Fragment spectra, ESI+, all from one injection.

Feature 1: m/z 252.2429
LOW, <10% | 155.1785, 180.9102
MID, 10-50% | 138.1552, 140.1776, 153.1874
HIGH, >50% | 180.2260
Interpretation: Composition C15H30N3+; not identified further. A better scan would help confirm this. Much of the strong signal is not assigned to this ion. RT 73.9 min.

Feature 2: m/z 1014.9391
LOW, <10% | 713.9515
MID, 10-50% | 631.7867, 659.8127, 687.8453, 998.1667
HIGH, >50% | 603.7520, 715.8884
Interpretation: Ion formula probably C65H124NO6+. RT 73.7 min.

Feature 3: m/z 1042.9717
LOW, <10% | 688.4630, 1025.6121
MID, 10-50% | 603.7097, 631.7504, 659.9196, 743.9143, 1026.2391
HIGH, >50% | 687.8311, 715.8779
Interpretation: Composition C67H128NO6+; not identified further. A better scan would help confirm this. RT 74.3 min.

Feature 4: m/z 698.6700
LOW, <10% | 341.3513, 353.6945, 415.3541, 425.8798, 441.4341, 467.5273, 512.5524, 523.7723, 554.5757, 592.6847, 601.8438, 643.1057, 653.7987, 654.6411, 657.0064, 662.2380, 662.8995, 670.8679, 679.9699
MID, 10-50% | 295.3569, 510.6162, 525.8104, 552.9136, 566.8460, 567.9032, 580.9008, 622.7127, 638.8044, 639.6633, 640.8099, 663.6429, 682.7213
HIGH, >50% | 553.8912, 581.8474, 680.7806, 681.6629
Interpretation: Likely inorganic or metal-containing ion. RT 74.2 min.

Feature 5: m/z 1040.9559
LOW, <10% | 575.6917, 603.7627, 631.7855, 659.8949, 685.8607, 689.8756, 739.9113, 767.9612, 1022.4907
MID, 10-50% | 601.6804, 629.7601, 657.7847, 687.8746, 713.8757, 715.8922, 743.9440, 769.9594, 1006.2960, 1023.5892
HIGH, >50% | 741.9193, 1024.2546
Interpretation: Ion formula probably C67H126NO6+. RT 73.9 min.

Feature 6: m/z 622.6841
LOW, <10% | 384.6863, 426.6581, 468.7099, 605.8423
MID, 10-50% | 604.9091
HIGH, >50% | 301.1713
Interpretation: Likely inorganic or metal-containing ion. RT 74.0 min.

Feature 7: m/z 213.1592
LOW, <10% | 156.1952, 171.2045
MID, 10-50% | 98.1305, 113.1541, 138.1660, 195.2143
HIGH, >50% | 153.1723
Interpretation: Composition C11H21N2O2+; not identified further. A better scan would help confirm this. Much of the strong signal is not assigned to this ion. RT 74.1 min.

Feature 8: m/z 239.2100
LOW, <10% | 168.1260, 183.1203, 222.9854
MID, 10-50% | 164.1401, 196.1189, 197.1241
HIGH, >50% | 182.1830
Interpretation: Composition C14H27N2O+; not identified further. A better scan would help confirm this. Much of the strong signal is not assigned to this ion. RT 74.0 min.

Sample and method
Sample origin: Homo sapiens
Acquired on: LTQ Orbitrap Velos
Sample metadata: time: 12 h; material: primary human airway epithelial cells; method: lipidomics LC-MS/MS positive mode, HSS T3 column, LTQ Orbitrap Velos; treatment: icMERS-CoV infection
Study: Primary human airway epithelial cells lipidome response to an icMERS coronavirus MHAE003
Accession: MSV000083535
